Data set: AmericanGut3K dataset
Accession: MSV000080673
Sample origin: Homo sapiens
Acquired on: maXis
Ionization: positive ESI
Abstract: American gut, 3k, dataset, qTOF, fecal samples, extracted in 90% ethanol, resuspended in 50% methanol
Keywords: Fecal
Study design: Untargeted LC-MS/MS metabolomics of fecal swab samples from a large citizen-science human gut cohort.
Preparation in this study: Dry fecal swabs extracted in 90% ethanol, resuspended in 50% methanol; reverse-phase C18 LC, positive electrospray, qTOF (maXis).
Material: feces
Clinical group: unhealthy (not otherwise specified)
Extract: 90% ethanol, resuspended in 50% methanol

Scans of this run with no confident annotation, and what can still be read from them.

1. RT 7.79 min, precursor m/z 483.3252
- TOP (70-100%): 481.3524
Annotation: Ion formula probably C26H47N2O4S+. This ion alone may not settle the call. Much of the strong signal is not assigned to this ion.

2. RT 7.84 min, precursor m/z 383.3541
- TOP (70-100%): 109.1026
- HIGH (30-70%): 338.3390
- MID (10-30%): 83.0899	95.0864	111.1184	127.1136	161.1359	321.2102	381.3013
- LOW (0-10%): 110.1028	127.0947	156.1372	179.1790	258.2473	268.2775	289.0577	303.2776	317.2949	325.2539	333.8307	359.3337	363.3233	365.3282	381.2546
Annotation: Composition C24H47O3+; not identified further. This scan alone may not settle the call.

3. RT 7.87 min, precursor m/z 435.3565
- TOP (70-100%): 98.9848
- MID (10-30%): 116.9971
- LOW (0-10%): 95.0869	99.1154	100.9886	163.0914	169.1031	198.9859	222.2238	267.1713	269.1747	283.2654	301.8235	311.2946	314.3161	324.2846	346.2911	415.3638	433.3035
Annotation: Likely formula C24H51O4P ([M+H]+, ion C24H52O4P+). This scan alone may not settle the call.
Possible structures for C24H51O4P [M+H]+ (probability): Tris(2-ethylhexyl)phosphate, CCCCC(CC)COP(=O)(OCC(CC)CCCC)OCC(CC)CCCC: 27%; didodecyl hydrogen phosphate, CCCCCCCCCCCCOP(=O)(O)OCCCCCCCCCCCC: 6%; trioctyl phosphate, CCCCCCCCOP(=O)(OCCCCCCCC)OCCCCCCCC: 4%; tetracosyl dihydrogen phosphate, CCCCCCCCCCCCCCCCCCCCCCCCOP(=O)(O)O: 3%; none of these: 60%
Peak formulas, by exact mass: 267.1713 C12H28O4P+; 98.9848 H4O4P+

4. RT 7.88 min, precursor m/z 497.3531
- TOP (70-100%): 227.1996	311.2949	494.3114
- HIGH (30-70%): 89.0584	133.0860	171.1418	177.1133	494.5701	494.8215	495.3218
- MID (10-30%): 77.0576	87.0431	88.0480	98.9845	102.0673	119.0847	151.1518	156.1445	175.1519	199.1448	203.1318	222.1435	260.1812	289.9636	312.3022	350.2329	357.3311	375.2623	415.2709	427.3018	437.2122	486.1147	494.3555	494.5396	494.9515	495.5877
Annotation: Fragments with one fitting formula: 119.0847 C9H11+, 87.0431 C4H7O2+.

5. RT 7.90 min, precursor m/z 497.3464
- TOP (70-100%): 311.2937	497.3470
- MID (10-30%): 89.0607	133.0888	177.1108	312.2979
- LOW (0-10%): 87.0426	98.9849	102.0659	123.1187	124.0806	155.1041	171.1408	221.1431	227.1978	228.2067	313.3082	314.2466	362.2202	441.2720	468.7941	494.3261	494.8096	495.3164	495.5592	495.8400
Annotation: Ion formula probably C26H50NaO7+. This ion alone may not settle the call.
Peak formulas, by exact mass: 497.3470 precursor; 313.3082 C20H41O2+; 311.2937 C20H39O2+

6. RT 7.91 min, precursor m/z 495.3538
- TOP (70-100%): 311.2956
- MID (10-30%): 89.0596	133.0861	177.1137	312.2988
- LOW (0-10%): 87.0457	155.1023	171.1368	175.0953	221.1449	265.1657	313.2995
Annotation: Ion formula probably C24H52N2O6P+. This scan alone may not settle the call.
Peak formulas, by exact mass: 311.2956 C20H39O2+; 171.1368 C10H19O2+

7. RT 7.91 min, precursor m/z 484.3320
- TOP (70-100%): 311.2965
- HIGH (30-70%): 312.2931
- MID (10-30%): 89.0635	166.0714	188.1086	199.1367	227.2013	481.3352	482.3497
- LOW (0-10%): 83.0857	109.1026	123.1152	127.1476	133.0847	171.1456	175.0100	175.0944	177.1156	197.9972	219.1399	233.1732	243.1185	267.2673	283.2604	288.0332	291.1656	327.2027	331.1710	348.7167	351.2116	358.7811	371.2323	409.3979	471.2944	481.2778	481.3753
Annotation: Fragments with one fitting formula: 127.1476 C9H19+, 83.0857 C6H11+.

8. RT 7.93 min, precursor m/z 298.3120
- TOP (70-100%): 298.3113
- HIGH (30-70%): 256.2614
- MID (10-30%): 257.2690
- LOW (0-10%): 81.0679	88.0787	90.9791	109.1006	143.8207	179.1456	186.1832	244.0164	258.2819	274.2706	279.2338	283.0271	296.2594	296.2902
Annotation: Likely formula C19H39NO ([M+H]+, ion C19H40NO+). This scan alone may not settle the call.
Possible structures for C19H39NO [M+H]+ (probability): Hexadecanoic acid propylamide, CCCCCCCCCCCCCCCC(=O)NCCC: 22%; Palmitoylisopropylamide, CCCCCCCCCCCCCCCC(=O)NC(C)C: 4%; none of these: 74%
Peak formulas, by exact mass: 298.3113 precursor; 256.2614 C16H34NO+ loss of C3H6; 109.1006 C8H13+

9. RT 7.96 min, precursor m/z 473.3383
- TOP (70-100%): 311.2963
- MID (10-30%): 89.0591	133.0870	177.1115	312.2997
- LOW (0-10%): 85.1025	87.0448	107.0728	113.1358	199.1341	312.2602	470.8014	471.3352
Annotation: Ion formula probably C28H45N2O4+. This scan alone may not settle the call.

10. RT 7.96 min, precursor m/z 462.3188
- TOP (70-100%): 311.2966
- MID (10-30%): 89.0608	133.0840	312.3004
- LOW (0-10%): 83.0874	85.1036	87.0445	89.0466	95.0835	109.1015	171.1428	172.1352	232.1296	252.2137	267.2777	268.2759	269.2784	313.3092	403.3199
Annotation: Ion formula probably C27H44NO5+. This scan alone may not settle the call.

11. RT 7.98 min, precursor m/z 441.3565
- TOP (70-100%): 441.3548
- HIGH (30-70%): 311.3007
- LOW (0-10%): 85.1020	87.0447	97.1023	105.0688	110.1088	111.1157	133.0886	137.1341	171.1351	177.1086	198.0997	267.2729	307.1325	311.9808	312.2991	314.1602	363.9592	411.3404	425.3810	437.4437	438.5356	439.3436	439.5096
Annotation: Ion formula probably C26H49O5+. This scan alone may not settle the call.

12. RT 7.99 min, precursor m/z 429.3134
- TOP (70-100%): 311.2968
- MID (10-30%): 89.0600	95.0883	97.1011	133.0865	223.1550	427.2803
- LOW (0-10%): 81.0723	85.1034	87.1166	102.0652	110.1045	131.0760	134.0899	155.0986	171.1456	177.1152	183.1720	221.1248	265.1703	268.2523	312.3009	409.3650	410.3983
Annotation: Fragments with one fitting formula: 102.0652 C3H8N3O+, 97.1011 C7H13+, 89.0600 C4H9O2+.

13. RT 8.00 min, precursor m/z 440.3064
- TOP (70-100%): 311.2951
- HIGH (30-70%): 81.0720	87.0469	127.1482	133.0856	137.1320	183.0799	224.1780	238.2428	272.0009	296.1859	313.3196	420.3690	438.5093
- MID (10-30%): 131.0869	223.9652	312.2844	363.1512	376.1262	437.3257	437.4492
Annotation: Fragments with one fitting formula: 137.1320 C10H17+, 127.1482 C9H19+.

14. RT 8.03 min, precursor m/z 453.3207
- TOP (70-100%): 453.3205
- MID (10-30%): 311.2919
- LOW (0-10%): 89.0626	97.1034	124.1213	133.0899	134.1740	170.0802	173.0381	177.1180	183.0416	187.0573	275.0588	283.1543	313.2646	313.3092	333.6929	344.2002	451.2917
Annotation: Ion formula probably C26H45O6+. This scan alone may not settle the call.

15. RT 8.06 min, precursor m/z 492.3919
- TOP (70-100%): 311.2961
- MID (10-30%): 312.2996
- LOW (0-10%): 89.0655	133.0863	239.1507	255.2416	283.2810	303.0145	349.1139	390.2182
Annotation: Ion formula probably C26H54NO7+. This ion alone may not settle the call.

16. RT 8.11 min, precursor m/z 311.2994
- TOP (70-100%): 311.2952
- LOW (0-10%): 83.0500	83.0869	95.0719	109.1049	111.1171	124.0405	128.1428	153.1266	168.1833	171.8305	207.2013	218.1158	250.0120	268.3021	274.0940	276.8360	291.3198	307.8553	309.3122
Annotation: Fragments with one fitting formula: 111.1171 C8H15+.
